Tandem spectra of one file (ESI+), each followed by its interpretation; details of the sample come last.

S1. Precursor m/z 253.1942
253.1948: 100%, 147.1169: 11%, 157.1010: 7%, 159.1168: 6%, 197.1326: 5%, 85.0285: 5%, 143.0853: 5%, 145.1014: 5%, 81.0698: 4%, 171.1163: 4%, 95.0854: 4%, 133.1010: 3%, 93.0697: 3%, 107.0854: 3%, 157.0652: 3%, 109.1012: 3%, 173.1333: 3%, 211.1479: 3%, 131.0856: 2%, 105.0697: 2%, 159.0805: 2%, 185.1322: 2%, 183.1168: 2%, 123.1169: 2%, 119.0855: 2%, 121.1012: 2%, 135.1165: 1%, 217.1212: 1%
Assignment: Ion formula probably C19H25+. Estimated probability 0.77. Retention time: 11.8 min.
Assigned peaks: 81.0698 C6H9+; 93.0697 C7H9+; 95.0854 C7H11+; 105.0697 C8H9+; 107.0854 C8H11+; 109.1012 C8H13+; 119.0855 C9H11+; 121.1012 C9H13+; 123.1169 C9H15+; 131.0856 C10H11+; 133.1010 C10H13+; 135.1165 C10H15+; 143.0853 C11H11+; 145.1014 C11H13+; 147.1169 C11H15+; 157.1010 C12H13+; 159.1168 C12H15+; 171.1163 C13H15+; 173.1333 C13H17+; 183.1168 C14H15+; 185.1322 C14H17+; 197.1326 C15H17+; 211.1479 C16H19+; 253.1948 C19H25+ precursor

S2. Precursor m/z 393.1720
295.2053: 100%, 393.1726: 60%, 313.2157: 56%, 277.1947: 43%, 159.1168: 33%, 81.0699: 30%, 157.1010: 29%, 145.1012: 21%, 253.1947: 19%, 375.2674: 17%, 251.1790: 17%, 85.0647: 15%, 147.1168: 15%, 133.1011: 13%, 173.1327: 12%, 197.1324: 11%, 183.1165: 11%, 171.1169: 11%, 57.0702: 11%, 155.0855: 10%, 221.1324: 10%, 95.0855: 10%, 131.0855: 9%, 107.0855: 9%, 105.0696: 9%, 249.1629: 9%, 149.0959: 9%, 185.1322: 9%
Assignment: Tentative formulas, best first: C21H29O5S+, score 0.67. If C21H29O5S+: main product ions: 313.2157 C21H29O2+, 295.2053 C21H27O+, 253.1947 C19H25+, 251.1790 C19H23+, 249.1629 C19H21+, 221.1324 C17H17+, 197.1324 C15H17+, 185.1322 C14H17+, 183.1165 C14H15+, 173.1327 C13H17+, 171.1169 C13H15+, 159.1168 C12H15+, 157.1010 C12H13+, 155.0855 C12H11+, 149.0959 C10H13O+, 147.1168 C11H15+, 145.1012 C11H13+, 133.1011 C10H13+, 131.0855 C10H11+, 107.0855 C8H11+, 105.0696 C8H9+, 95.0855 C7H11+, 85.0647 C5H9O+, 81.0699 C6H9+, 57.0702 C4H9+. Neutral losses: SO3 to 313.2157. Retention time: 11.8 min.

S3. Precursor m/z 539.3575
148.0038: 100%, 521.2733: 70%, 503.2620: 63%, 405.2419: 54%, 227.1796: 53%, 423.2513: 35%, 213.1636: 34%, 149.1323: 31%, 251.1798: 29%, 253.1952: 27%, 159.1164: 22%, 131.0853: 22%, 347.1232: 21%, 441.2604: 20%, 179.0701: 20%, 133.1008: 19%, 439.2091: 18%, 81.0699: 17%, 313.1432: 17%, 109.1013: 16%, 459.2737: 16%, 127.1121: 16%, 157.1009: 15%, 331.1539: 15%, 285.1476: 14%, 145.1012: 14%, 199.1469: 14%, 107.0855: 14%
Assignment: Ion formula probably C30H51O8+. Another ion of the same compound would help confirm this. Estimated probability 0.77. Retention time: 11.8 min.
Assigned peaks: 81.0699 C6H9+; 107.0855 C8H11+; 109.1013 C8H13+; 127.1121 C8H15O+; 131.0853 C10H11+; 133.1008 C10H13+; 145.1012 C11H13+; 149.1323 C11H17+; 157.1009 C12H13+; 159.1164 C12H15+; 179.0701 C10H11O3+; 213.1636 C16H21+; 227.1796 C17H23+; 251.1798 C19H23+; 253.1952 C19H25+; 285.1476 C18H21O3+; 423.2513 C27H35O4+; 459.2737 C27H39O6+

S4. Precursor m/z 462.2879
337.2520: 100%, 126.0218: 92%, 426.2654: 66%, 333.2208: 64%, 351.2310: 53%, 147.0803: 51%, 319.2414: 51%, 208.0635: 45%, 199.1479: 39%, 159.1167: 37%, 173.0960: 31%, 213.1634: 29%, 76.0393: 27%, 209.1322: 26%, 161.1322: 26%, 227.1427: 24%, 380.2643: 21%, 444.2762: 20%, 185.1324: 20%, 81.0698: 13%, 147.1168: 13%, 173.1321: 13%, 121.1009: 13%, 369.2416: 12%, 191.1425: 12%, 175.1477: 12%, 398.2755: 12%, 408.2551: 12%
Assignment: Tentative formulas, best first: C26H41ClN3O2+, score 0.34. Low-mass fragments fit 173.1321 C13H17+, 161.1322 C12H17+, 159.1167 C12H15+, 147.1168 C11H15+, 121.1009 C9H13+, 81.0698 C6H9+, 76.0393 C2H6NO2+. Retention time: 11.8 min.

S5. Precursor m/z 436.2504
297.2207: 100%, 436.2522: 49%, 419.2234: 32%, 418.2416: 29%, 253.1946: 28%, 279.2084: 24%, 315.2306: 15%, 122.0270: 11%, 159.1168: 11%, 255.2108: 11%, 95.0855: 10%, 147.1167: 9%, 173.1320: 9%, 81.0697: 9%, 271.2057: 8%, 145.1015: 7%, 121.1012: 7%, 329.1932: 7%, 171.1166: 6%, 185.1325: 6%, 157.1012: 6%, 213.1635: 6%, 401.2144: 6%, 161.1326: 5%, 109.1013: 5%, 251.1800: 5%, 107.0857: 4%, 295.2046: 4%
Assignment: [M+H]+ of C24H37NO4S; a weak lead is CC(=O)C1C(SCC(N)C(=O)O)CC2C3CC=C4CC(O)CCC4(C)C3CCC21C or something close to it. Likely class: Steroids and steroid derivatives. Estimated probability 0.50. Retention time: 11.8 min.
Assigned peaks: 81.0697 C6H9+; 95.0855 C7H11+; 107.0857 C8H11+; 109.1013 C8H13+; 121.1012 C9H13+; 122.0270 C3H8NO2S+; 145.1015 C11H13+; 147.1167 C11H15+; 157.1012 C12H13+; 159.1168 C12H15+; 161.1326 C12H17+; 171.1166 C13H15+; 173.1320 C13H17+; 185.1325 C14H17+; 213.1635 C16H21+; 251.1800 C19H23+; 253.1946 C19H25+; 255.2108 C19H27+; 271.2057 C19H27O+; 295.2046 C21H27O+; 297.2207 C21H29O+; 315.2306 C21H31O2+; 329.1932 C21H29OS+; 401.2144 C24H33O3S+; 418.2416 C24H36NO3S+; 419.2234 C24H35O4S+; 436.2522 C24H38NO4S+ precursor
Possible structures for C24H37NO4S [M+H]+ (probability): CC(=O)C1C(SCC(N)C(=O)O)CC2C3CC=C4CC(O)CCC4(C)C3CCC21C (37%); other (63%)

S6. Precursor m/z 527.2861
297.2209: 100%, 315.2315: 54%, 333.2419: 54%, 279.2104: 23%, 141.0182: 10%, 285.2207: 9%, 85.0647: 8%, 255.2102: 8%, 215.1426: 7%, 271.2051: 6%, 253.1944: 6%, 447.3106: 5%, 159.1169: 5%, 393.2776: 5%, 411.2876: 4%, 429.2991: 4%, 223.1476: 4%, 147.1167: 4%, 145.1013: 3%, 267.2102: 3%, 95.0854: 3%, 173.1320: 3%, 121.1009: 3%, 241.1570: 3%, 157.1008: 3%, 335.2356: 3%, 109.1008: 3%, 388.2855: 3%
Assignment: Ion formula probably C27H43O10+. Estimated probability 0.54. Retention time: 11.8 min.
Assigned peaks: 85.0647 C5H9O+; 141.0182 C6H5O4+; 159.1169 C12H15+; 215.1426 C15H19O+; 223.1476 C17H19+; 253.1944 C19H25+; 255.2102 C19H27+; 271.2051 C19H27O+; 279.2104 C21H27+; 285.2207 C20H29O+; 297.2209 C21H29O+; 315.2315 C21H31O2+; 333.2419 C21H33O3+

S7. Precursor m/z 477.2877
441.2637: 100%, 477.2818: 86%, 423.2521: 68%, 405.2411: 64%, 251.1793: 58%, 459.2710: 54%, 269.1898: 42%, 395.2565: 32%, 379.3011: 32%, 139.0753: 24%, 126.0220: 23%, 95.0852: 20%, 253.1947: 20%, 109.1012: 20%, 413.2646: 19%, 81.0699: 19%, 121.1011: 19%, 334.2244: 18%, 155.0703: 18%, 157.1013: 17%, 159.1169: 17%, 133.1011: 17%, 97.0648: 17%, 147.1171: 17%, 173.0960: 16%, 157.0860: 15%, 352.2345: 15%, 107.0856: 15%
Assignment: Low-mass fragments fit 159.1169 C12H15+, 157.1013 C12H13+, 157.0860 C8H13O3+, 155.0703 C8H11O3+, 147.1171 C11H15+, 133.1011 C10H13+, 121.1011 C9H13+, 109.1012 C8H13+, 107.0856 C8H11+, 97.0648 C6H9O+, 95.0852 C7H11+, 81.0699 C6H9+. Retention time: 11.8 min.

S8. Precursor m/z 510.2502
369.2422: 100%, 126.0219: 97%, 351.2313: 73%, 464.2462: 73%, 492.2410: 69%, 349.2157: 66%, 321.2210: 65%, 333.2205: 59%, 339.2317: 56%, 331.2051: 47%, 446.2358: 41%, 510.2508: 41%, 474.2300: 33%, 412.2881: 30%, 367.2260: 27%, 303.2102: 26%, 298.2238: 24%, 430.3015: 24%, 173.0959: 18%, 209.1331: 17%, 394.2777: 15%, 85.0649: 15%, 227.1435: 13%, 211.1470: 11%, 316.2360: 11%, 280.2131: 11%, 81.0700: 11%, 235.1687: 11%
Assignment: Ion formula probably C26H40NO7S+. Estimated probability 0.55. Retention time: 11.8 min.
Assigned peaks: 81.0700 C6H9+; 85.0649 C5H9O+; 126.0219 C2H8NO3S+; 173.0959 C12H13O+; 209.1331 C16H17+; 227.1435 C16H19O+; 235.1687 C15H23O2+; 303.2102 C23H27+; 321.2210 C23H29O+; 331.2051 C24H27O+; 333.2205 C24H29O+; 339.2317 C23H31O2+; 349.2157 C24H29O2+; 351.2313 C24H31O2+; 367.2260 C24H31O3+; 369.2422 C24H33O3+; 394.2777 C23H40NO2S+; 446.2358 C25H36NO4S+; 464.2462 C25H38NO5S+; 474.2300 C26H36NO5S+; 492.2410 C26H38NO6S+; 510.2508 C26H40NO7S+ precursor
Possible structures for C26H39NO7S [M+H]+ (probability): Taurodehydrocholic acid, CC(CCC(=O)NCCS(=O)(=O)O)C1CCC2C3C(=O)CC4CC(=O)CCC4(C)C3CC(=O)C12C (21%); other (79%)

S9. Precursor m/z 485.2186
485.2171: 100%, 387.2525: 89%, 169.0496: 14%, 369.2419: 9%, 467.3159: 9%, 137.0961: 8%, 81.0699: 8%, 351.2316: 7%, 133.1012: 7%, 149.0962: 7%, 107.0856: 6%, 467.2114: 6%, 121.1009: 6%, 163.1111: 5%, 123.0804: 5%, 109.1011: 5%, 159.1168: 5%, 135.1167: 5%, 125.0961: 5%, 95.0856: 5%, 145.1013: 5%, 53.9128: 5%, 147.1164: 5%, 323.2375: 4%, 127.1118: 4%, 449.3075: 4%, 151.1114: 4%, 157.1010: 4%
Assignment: Tentative formulas, best first: C24H37O8S+, score 0.12; C23H34N4NaO4S+, score 0.08. Low-mass fragments fit 169.0496 C8H9O4+, 159.1168 C12H15+, 149.0962 C10H13O+, 147.1164 C11H15+, 145.1013 C11H13+, 137.0961 C9H13O+, 135.1167 C10H15+, 133.1012 C10H13+, 125.0961 C8H13O+, 123.0804 C8H11O+, 121.1009 C9H13+, 109.1011 C8H13+, 107.0856 C8H11+, 95.0856 C7H11+, 81.0699 C6H9+. Retention time: 11.8 min.

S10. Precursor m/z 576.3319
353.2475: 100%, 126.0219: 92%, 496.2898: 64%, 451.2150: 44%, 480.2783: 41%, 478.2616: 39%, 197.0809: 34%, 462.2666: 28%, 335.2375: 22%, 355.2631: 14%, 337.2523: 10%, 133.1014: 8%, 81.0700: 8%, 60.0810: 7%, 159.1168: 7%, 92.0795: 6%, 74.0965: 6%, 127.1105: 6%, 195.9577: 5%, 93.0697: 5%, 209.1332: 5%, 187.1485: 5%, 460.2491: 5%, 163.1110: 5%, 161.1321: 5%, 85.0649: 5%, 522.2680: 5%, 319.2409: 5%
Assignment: Low-mass fragments fit 159.1168 C12H15+, 133.1014 C10H13+, 93.0697 C7H9+, 81.0700 C6H9+, 74.0965 C4H12N+, 60.0810 C3H10N+. Retention time: 11.9 min.

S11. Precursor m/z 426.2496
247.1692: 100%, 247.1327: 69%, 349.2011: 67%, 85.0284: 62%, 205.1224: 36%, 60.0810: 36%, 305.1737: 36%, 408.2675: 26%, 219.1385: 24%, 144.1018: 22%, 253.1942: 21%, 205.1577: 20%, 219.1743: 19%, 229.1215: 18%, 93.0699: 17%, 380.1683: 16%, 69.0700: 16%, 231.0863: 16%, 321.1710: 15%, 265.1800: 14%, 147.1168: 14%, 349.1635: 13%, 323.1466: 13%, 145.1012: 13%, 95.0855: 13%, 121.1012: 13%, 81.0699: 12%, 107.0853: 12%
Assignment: Tentative formulas, best first: C22H36NO7+, score 0.09. Low-mass fragments fit 147.1168 C11H15+, 145.1012 C11H13+, 144.1018 C7H14NO2+, 121.1012 C9H13+, 107.0853 C8H11+, 95.0855 C7H11+, 93.0699 C7H9+, 85.0284 C4H5O2+, 81.0699 C6H9+, 69.0700 C5H9+, 60.0810 C3H10N+. Commonly read as 85.0284 (the acylcarnitine marker), though other structures fit. Retention time: 11.9 min.

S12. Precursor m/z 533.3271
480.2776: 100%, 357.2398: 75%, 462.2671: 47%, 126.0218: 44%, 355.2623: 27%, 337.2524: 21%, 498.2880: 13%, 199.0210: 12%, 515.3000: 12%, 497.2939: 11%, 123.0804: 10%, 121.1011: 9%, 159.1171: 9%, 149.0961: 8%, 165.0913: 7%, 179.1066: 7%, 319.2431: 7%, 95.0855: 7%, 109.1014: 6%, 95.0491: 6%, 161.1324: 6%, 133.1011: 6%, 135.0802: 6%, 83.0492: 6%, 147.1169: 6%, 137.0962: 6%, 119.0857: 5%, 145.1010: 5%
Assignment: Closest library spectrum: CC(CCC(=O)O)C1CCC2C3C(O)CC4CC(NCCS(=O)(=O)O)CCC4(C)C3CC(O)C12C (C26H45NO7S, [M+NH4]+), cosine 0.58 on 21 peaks; too weak to name it. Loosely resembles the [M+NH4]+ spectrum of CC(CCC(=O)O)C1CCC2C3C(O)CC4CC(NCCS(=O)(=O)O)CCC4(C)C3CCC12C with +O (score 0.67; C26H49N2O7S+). Tentative formulas, best first: C26H49N2O7S+, score 0.09. Low-mass fragments fit 165.0913 C10H13O2+, 161.1324 C12H17+, 159.1171 C12H15+, 149.0961 C10H13O+, 147.1169 C11H15+, 145.1010 C11H13+, 137.0962 C9H13O+, 135.0802 C9H11O+, 133.1011 C10H13+, 123.0804 C8H11O+, 121.1011 C9H13+, 119.0857 C9H11+, 109.1014 C8H13+, 95.0855 C7H11+, 95.0491 C6H7O+, 83.0492 C5H7O+. Retention time: 11.9 min.

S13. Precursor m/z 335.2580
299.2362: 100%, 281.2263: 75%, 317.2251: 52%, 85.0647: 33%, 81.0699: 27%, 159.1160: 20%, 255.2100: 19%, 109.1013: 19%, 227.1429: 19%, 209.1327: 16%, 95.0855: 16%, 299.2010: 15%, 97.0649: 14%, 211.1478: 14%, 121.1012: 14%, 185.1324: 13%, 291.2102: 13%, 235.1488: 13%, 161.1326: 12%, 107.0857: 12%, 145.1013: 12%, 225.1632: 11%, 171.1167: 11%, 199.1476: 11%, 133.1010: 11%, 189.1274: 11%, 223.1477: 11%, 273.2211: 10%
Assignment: Likely formula C21H34O3 ([M+H]+, ion C21H35O3+). Estimated probability 0.74. Retention time: 11.9 min.
Assigned peaks: 81.0699 C6H9+; 85.0647 C5H9O+; 95.0855 C7H11+; 97.0649 C6H9O+; 107.0857 C8H11+; 109.1013 C8H13+; 121.1012 C9H13+; 133.1010 C10H13+; 145.1013 C11H13+; 159.1160 C12H15+; 161.1326 C12H17+; 171.1167 C13H15+; 189.1274 C13H17O+; 255.2100 C19H27+; 273.2211 C19H29O+; 281.2263 C21H29+; 299.2362 C21H31O+
Possible structures for C21H34O3 [M+H]+ (probability): CC(=O)C1CCC2C3CC(O)C4CC(O)CCC4(C)C3CCC12C (13%); 5alpha-pregnan-3alpha,11beta-diol-20-one, CC(=O)C1CCC2C3CCC4CC(O)CCC4(C)C3C(O)CC12C (11%); 3alpha,12alpha-Dihydroxy-5beta-pregnan-20-one, CC(=O)C1CCC2C3CCC4CC(O)CCC4(C)C3CC(O)C12C (4%); other (72%)

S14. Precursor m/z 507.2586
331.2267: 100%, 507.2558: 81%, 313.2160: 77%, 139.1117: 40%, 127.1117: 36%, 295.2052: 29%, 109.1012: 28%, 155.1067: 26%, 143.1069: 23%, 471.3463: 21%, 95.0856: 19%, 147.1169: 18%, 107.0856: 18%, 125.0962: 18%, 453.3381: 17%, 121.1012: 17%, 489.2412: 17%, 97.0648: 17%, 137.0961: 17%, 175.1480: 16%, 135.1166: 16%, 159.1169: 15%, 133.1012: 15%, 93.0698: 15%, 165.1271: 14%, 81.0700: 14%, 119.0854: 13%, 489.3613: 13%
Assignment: Ion formula probably C27H39O9+. Estimated probability 0.77. Retention time: 11.9 min.
Assigned peaks: 81.0700 C6H9+; 93.0698 C7H9+; 95.0856 C7H11+; 97.0648 C6H9O+; 107.0856 C8H11+; 109.1012 C8H13+; 119.0854 C9H11+; 121.1012 C9H13+; 125.0962 C8H13O+; 127.1117 C8H15O+; 133.1012 C10H13+; 135.1166 C10H15+; 137.0961 C9H13O+; 139.1117 C9H15O+; 143.1069 C8H15O2+; 147.1169 C11H15+; 155.1067 C9H15O2+; 159.1169 C12H15+; 165.1271 C11H17O+; 175.1480 C13H19+; 295.2052 C21H27O+; 313.2160 C21H29O2+; 331.2267 C21H31O3+; 507.2558 C27H39O9+ precursor

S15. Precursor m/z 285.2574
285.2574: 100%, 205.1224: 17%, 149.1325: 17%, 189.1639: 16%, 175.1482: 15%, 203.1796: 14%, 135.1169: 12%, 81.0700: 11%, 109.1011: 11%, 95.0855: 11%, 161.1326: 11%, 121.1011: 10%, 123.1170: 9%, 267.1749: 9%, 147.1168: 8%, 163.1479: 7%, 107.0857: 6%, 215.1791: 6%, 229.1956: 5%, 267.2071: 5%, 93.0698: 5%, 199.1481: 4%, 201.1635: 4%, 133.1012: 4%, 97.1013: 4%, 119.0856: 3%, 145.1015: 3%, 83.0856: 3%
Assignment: The ion is C21H33+. Estimated probability 1.00. Retention time: 11.9 min.
Assigned peaks: 81.0700 C6H9+; 83.0856 C6H11+; 93.0698 C7H9+; 95.0855 C7H11+; 97.1013 C7H13+; 107.0857 C8H11+; 109.1011 C8H13+; 119.0856 C9H11+; 121.1011 C9H13+; 123.1170 C9H15+; 133.1012 C10H13+; 135.1169 C10H15+; 145.1015 C11H13+; 147.1168 C11H15+; 149.1325 C11H17+; 161.1326 C12H17+; 163.1479 C12H19+; 175.1482 C13H19+; 189.1639 C14H21+; 199.1481 C15H19+; 201.1635 C15H21+; 203.1796 C15H23+; 215.1791 C16H23+; 229.1956 C17H25+; 285.2574 C21H33+ precursor

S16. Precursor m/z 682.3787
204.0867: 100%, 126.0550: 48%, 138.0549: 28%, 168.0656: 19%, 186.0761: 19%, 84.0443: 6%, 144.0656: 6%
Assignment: Ion formula probably C35H56NO12+. Estimated probability 0.71. Retention time: 11.9 min.
Assigned peaks: 84.0443 C4H6NO+; 126.0550 C6H8NO2+; 138.0549 C7H8NO2+; 144.0656 C6H10NO3+; 168.0656 C8H10NO3+; 186.0761 C8H12NO4+; 204.0867 C8H14NO5+

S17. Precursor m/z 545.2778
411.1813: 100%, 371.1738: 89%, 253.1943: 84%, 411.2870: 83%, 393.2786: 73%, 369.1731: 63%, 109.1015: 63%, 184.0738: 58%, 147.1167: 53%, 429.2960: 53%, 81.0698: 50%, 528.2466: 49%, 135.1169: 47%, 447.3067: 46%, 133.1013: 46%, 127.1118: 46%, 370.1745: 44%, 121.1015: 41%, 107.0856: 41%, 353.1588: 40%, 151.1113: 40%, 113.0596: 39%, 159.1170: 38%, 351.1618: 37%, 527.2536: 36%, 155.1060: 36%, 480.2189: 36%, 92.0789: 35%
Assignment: Low-mass fragments fit 159.1170 C12H15+, 147.1167 C11H15+, 135.1169 C10H15+, 133.1013 C10H13+, 127.1118 C8H15O+, 121.1015 C9H13+, 113.0596 C6H9O2+, 109.1015 C8H13+, 107.0856 C8H11+, 81.0698 C6H9+. Retention time: 11.9 min.

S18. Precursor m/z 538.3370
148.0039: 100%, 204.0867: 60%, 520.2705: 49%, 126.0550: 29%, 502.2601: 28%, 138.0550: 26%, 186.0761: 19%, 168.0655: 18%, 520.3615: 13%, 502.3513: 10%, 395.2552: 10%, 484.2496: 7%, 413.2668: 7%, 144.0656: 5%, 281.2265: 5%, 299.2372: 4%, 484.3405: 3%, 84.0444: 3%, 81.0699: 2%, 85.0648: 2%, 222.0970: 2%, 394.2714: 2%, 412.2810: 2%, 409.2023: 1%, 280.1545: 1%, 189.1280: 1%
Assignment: Likely formula C29H47NO8 ([M+H]+, ion C29H48NO8+). Retention time: 12.0 min.

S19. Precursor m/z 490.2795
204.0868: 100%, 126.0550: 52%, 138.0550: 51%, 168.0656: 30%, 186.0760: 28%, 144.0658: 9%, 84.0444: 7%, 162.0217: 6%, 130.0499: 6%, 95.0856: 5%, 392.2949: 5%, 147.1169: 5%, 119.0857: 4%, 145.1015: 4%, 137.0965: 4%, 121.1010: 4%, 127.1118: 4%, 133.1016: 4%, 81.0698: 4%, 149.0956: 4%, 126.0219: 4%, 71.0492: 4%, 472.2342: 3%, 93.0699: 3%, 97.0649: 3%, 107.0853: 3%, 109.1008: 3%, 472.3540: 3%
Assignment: Tentative formulas, best first: C27H40NO7+, score 0.85. If C27H40NO7+: peaks explained: 204.0868 C8H14NO5+, 186.0760 C8H12NO4+, 168.0656 C8H10NO3+, 147.1169 C11H15+, 145.1015 C11H13+, 137.0965 C9H13O+, 121.1010 C9H13+, 119.0857 C9H11+, 95.0856 C7H11+. Retention time: 12.0 min.

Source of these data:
Species: Homo sapiens
Run details: method: LC-MS/MS positive, data-dependent MS2 setting IE0; material: meconium
Title: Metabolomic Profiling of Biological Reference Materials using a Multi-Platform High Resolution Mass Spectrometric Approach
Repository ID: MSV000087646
